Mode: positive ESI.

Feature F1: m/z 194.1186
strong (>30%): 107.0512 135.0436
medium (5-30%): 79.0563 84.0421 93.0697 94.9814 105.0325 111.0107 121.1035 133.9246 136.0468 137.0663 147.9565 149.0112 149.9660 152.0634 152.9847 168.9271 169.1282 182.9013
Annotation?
The ion is C11H16NO2+. This scan alone may not settle the call. Much of the strong signal is not assigned to this ion. tR 1.0 min.

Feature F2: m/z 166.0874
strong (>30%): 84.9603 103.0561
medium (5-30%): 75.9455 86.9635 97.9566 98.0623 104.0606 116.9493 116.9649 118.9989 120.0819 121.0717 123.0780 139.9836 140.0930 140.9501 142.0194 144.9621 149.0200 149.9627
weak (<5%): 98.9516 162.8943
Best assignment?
Best ion formula, uncertain: C9H12NO2+. This scan alone may not settle the call. Much of the strong signal is not assigned to this ion. tR 1.0 min.

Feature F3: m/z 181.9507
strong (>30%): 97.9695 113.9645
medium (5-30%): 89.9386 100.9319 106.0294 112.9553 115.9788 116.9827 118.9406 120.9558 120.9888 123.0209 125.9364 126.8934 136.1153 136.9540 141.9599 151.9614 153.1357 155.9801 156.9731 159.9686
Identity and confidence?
Reads as inorganic or metal-containing ion. tR 1.1 min.

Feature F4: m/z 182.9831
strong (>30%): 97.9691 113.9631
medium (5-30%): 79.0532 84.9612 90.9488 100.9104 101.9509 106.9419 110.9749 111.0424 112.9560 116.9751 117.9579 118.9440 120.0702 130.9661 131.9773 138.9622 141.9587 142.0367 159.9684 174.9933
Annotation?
Reads as inorganic or metal-containing ion. tR 1.1 min.

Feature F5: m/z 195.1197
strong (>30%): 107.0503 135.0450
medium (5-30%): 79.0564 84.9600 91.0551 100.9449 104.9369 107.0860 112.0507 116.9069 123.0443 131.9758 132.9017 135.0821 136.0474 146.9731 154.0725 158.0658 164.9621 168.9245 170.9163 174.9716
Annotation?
Best ion formula, uncertain: C11H16NO2+. What was isolated is the M+1 isotope of that ion. tR 1.1 min.

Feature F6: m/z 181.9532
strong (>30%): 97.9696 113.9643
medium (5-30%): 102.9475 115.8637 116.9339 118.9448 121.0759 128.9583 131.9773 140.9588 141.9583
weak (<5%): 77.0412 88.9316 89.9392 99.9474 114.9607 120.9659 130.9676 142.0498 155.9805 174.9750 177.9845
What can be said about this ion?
Reads as inorganic or metal-containing ion. tR 1.3 min.

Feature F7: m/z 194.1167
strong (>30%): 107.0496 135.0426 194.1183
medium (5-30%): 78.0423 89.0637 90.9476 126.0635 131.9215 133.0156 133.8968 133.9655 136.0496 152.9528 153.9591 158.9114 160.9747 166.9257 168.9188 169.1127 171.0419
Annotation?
The ion is C11H16NO2+. This scan alone may not settle the call. tR 1.5 min.

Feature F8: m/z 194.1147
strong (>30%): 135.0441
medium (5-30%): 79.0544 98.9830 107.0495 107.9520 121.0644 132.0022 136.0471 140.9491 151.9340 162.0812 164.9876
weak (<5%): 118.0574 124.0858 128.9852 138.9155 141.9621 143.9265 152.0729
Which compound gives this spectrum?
No annotation. tR 1.6 min.

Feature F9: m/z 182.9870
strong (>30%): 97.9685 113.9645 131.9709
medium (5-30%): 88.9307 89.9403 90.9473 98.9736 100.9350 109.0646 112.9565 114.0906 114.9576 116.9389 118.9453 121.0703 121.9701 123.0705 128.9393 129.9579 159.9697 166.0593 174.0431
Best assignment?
Reads as inorganic or metal-containing ion. tR 1.7 min.

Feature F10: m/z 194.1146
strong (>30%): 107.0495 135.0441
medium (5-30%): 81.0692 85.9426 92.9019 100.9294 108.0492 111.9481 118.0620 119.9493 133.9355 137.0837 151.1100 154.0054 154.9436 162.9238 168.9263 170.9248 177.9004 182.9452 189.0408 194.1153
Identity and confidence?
Low-mass fragments fit 81.0692 C6H9+. tR 2.1 min.

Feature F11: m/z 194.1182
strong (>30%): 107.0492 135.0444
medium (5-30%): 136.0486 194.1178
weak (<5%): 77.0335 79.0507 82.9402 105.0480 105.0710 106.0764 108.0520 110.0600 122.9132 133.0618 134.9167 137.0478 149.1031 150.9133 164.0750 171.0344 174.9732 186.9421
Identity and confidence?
The ion is C11H16NO2+. This scan alone may not settle the call. tR 2.2 min.
Peak formulas, by exact mass: 107.0492: C7H7O+ (loss of C4H9NO) | 135.0444: C8H7O2+ (loss of C3H9N) | 194.1178: C11H16NO2+ precursor

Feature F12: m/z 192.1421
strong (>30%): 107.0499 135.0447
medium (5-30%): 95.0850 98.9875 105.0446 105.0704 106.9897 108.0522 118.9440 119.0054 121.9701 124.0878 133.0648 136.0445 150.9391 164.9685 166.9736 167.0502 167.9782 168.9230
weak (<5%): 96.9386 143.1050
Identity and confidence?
Unknown. tR 2.3 min.

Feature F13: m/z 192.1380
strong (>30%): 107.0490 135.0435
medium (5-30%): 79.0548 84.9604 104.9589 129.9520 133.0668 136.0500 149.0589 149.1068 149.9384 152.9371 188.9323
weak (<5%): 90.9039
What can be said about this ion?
The ion is C12H18NO+. This scan alone may not settle the call. Much of the strong signal is not assigned to this ion. tR 2.3 min.

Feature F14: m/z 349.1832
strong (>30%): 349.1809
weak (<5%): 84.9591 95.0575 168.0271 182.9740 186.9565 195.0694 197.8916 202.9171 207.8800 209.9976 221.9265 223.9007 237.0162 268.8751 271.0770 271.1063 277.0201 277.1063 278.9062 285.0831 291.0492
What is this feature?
Best ion formula, uncertain: C18H23F2N4O+. This scan alone may not settle the call. tR 2.4 min.

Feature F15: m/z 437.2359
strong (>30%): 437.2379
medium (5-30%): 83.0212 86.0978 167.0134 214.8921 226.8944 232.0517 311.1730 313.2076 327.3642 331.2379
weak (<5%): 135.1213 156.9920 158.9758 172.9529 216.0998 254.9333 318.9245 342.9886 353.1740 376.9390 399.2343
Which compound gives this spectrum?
Best ion formula, uncertain: C19H34N4NaO6+. Another ion of the same compound would help confirm this. tR 2.5 min.

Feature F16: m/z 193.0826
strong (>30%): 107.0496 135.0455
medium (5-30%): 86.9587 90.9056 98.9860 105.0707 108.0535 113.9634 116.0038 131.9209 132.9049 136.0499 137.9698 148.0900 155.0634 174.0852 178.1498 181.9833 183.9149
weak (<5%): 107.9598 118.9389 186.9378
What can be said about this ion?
Not annotated. tR 2.7 min.

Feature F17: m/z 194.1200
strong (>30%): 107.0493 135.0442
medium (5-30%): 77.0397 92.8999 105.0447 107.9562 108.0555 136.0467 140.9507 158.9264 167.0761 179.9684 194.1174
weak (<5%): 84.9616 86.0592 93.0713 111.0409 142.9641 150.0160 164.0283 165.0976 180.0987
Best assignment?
Unassigned. tR 3.0 min.

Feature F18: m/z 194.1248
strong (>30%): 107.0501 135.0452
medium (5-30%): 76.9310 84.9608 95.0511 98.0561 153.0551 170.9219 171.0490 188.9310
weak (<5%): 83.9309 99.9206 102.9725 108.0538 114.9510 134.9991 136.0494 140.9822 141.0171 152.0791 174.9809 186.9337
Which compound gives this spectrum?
No confident match or formula. tR 3.6 min.

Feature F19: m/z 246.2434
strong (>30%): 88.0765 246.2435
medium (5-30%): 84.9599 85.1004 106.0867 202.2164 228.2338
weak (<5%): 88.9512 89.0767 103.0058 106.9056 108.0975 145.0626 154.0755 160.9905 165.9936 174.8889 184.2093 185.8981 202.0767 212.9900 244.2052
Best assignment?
The ion is C14H32NO2+. This scan alone may not settle the call. tR 3.6 min.

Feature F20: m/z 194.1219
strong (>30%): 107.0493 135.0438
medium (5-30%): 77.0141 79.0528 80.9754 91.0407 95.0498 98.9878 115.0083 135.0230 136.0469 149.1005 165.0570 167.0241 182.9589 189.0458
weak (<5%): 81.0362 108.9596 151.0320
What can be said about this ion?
No confident match or formula. tR 3.7 min.

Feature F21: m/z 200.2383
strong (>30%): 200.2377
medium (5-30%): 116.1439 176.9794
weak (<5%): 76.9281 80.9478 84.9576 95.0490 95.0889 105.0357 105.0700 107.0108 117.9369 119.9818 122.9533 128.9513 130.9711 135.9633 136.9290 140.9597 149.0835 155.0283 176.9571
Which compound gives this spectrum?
The ion is C13H30N+. This scan alone may not settle the call. tR 3.8 min.

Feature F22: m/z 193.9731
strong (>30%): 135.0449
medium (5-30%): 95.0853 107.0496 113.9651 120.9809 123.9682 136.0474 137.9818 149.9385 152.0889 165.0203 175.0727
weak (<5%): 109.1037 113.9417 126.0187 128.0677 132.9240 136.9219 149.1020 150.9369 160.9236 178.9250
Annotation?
No confident match or formula. tR 3.9 min.

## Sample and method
MS platform: maXis
Run type: blank
Method: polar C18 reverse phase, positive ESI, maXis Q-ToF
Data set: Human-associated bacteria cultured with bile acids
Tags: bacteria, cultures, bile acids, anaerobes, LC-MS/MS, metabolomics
